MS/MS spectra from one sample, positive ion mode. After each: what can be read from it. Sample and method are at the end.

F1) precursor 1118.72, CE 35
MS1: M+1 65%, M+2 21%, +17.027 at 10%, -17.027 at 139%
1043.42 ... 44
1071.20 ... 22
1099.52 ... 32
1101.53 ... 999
Ion formula probably C60H96N9O11+. This ion alone may not settle the call. RT 1311 s.

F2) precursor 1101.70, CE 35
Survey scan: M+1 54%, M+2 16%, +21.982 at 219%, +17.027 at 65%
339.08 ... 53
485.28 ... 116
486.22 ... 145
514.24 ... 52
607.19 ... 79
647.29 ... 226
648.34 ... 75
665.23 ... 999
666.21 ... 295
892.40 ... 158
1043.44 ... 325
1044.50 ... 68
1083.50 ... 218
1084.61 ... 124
Tentatively Aureobasidin A, CCC(C)C1NC(=O)C2CCCN2C(=O)C(Cc2ccccc2)N(C)C(=O)C(Cc2ccccc2)NC(=O)C(C(C)C)N(C)C(=O)C(C(C)CC)OC(=O)C(C(C)(C)O)N(C)C(=O)C(CC(C)C)NC(=O)C(C(C)C)N(C)C1=O or a related isomer (C60H92N8O11, [M+H]+). A better scan would help confirm this. Confidence 0.52. RT 1307 s.
Chance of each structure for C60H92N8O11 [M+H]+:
Aureobasidin A, CCC(C)C1NC(=O)C2CCCN2C(=O)C(Cc2ccccc2)N(C)C(=O)C(Cc2ccccc2)NC(=O)C(C(C)C)N(C)C(=O)C(C(C)CC)OC(=O)C(C(C)(C)O)N(C)C(=O)C(CC(C)C)NC(=O)C(C(C)C)N(C)C1=O, p=52%
CCC(C)C1OC(=O)C(C(C)(C)O)N(C)C(=O)C(CC(C)C)NC(=O)C(C(C)C)N(C)C(=O)C(CC(C)C)NC(=O)C2CCCN2C(=O)C(Cc2ccccc2)N(C)C(=O)C(Cc2ccccc2)NC(=O)C(C(C)C)N(C)C1=O, p=3%
something else, p=45%

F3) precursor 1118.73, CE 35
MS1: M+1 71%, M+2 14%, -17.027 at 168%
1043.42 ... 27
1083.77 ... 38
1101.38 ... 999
Ion formula probably C60H96N9O11+. This ion alone may not settle the call. RT 1312 s.

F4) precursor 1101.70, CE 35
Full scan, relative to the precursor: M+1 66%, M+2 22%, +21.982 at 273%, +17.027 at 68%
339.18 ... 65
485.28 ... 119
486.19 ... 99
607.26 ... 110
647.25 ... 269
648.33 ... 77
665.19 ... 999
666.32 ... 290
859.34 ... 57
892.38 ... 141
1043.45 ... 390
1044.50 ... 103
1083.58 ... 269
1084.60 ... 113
Ion formula probably C60H93N8O11+. A better scan would help confirm this. RT 1305 s.

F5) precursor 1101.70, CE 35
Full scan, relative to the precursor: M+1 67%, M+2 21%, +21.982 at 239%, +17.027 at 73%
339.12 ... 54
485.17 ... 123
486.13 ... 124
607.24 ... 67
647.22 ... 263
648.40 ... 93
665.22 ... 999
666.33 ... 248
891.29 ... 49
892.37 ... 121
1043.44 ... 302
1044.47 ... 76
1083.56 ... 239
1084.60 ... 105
Tentatively Aureobasidin A, CCC(C)C1NC(=O)C2CCCN2C(=O)C(Cc2ccccc2)N(C)C(=O)C(Cc2ccccc2)NC(=O)C(C(C)C)N(C)C(=O)C(C(C)CC)OC(=O)C(C(C)(C)O)N(C)C(=O)C(CC(C)C)NC(=O)C(C(C)C)N(C)C1=O or a related isomer (C60H92N8O11, [M+H]+). A better scan would help confirm this. Confidence 0.52. RT 1308 s.
Chance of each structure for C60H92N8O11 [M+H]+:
Aureobasidin A, CCC(C)C1NC(=O)C2CCCN2C(=O)C(Cc2ccccc2)N(C)C(=O)C(Cc2ccccc2)NC(=O)C(C(C)C)N(C)C(=O)C(C(C)CC)OC(=O)C(C(C)(C)O)N(C)C(=O)C(CC(C)C)NC(=O)C(C(C)C)N(C)C1=O, p=52%
CCC(C)C1OC(=O)C(C(C)(C)O)N(C)C(=O)C(CC(C)C)NC(=O)C(C(C)C)N(C)C(=O)C(CC(C)C)NC(=O)C2CCCN2C(=O)C(Cc2ccccc2)N(C)C(=O)C(Cc2ccccc2)NC(=O)C(C(C)C)N(C)C1=O, p=3%
something else, p=45%

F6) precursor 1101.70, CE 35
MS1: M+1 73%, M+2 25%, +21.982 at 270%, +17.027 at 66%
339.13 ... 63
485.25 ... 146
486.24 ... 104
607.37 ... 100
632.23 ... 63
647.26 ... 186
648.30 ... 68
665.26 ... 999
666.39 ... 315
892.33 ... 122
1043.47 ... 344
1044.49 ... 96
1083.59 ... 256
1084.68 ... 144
Tentatively Aureobasidin A, CCC(C)C1NC(=O)C2CCCN2C(=O)C(Cc2ccccc2)N(C)C(=O)C(Cc2ccccc2)NC(=O)C(C(C)C)N(C)C(=O)C(C(C)CC)OC(=O)C(C(C)(C)O)N(C)C(=O)C(CC(C)C)NC(=O)C(C(C)C)N(C)C1=O or a related isomer (C60H92N8O11, [M+H]+). A better scan would help confirm this. Confidence 0.52. RT 1310 s.
Chance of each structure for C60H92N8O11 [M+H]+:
Aureobasidin A, CCC(C)C1NC(=O)C2CCCN2C(=O)C(Cc2ccccc2)N(C)C(=O)C(Cc2ccccc2)NC(=O)C(C(C)C)N(C)C(=O)C(C(C)CC)OC(=O)C(C(C)(C)O)N(C)C(=O)C(CC(C)C)NC(=O)C(C(C)C)N(C)C1=O, p=52%
CCC(C)C1OC(=O)C(C(C)(C)O)N(C)C(=O)C(CC(C)C)NC(=O)C(C(C)C)N(C)C(=O)C(CC(C)C)NC(=O)C2CCCN2C(=O)C(Cc2ccccc2)N(C)C(=O)C(Cc2ccccc2)NC(=O)C(C(C)C)N(C)C1=O, p=3%
something else, p=45%

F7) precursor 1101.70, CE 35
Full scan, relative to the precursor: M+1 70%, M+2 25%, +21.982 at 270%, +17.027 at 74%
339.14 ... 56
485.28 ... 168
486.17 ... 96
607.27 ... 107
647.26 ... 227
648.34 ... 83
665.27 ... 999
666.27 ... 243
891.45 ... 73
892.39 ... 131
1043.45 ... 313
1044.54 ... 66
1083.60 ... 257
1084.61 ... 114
Tentatively Aureobasidin A, CCC(C)C1NC(=O)C2CCCN2C(=O)C(Cc2ccccc2)N(C)C(=O)C(Cc2ccccc2)NC(=O)C(C(C)C)N(C)C(=O)C(C(C)CC)OC(=O)C(C(C)(C)O)N(C)C(=O)C(CC(C)C)NC(=O)C(C(C)C)N(C)C1=O or a related isomer (C60H92N8O11, [M+H]+). A better scan would help confirm this. Confidence 0.52. RT 1309 s.
Chance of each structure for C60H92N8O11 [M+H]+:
Aureobasidin A, CCC(C)C1NC(=O)C2CCCN2C(=O)C(Cc2ccccc2)N(C)C(=O)C(Cc2ccccc2)NC(=O)C(C(C)C)N(C)C(=O)C(C(C)CC)OC(=O)C(C(C)(C)O)N(C)C(=O)C(CC(C)C)NC(=O)C(C(C)C)N(C)C1=O, p=52%
CCC(C)C1OC(=O)C(C(C)(C)O)N(C)C(=O)C(CC(C)C)NC(=O)C(C(C)C)N(C)C(=O)C(CC(C)C)NC(=O)C2CCCN2C(=O)C(Cc2ccccc2)N(C)C(=O)C(Cc2ccccc2)NC(=O)C(C(C)C)N(C)C1=O, p=3%
something else, p=45%

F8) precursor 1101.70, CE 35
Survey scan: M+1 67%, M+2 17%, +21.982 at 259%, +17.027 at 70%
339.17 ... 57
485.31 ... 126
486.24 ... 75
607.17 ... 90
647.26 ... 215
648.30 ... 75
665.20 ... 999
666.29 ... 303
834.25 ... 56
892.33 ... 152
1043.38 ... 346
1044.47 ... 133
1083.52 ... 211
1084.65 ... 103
Tentatively Aureobasidin A, CCC(C)C1NC(=O)C2CCCN2C(=O)C(Cc2ccccc2)N(C)C(=O)C(Cc2ccccc2)NC(=O)C(C(C)C)N(C)C(=O)C(C(C)CC)OC(=O)C(C(C)(C)O)N(C)C(=O)C(CC(C)C)NC(=O)C(C(C)C)N(C)C1=O or a related isomer (C60H92N8O11, [M+H]+). A better scan would help confirm this. Confidence 0.52. RT 1306 s.
Chance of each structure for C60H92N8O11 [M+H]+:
Aureobasidin A, CCC(C)C1NC(=O)C2CCCN2C(=O)C(Cc2ccccc2)N(C)C(=O)C(Cc2ccccc2)NC(=O)C(C(C)C)N(C)C(=O)C(C(C)CC)OC(=O)C(C(C)(C)O)N(C)C(=O)C(CC(C)C)NC(=O)C(C(C)C)N(C)C1=O, p=52%
CCC(C)C1OC(=O)C(C(C)(C)O)N(C)C(=O)C(CC(C)C)NC(=O)C(C(C)C)N(C)C(=O)C(CC(C)C)NC(=O)C2CCCN2C(=O)C(Cc2ccccc2)N(C)C(=O)C(Cc2ccccc2)NC(=O)C(C(C)C)N(C)C1=O, p=8%
CCC(C)C1NC(=O)C2CCCN2C(=O)C(Cc2ccccc2)N(C)C(=O)C(Cc2ccccc2)NC(=O)C(C(C)C)N(C)C(=O)C(C(C)CC)OC(=O)C(C(O)CC)N(C)C(=O)C(CC(C)C)NC(=O)C(C(C)C)N(C)C1=O, p=4%
CCC(C)C1NC(=O)C2CCCN2C(=O)C(Cc2ccccc2)N(C)C(=O)C(Cc2ccccc2)NC(=O)C(C(C)C)N(C)C(=O)C(C(C)CC)OC(=O)C(C(C)CO)N(C)C(=O)C(CC(C)C)NC(=O)C(C(C)C)N(C)C1=O, p=3%
something else, p=33%

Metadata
Acquired on: LTQ-FT (Thermo Fisher Scientific)
Sample: blank or medium control
Dataset: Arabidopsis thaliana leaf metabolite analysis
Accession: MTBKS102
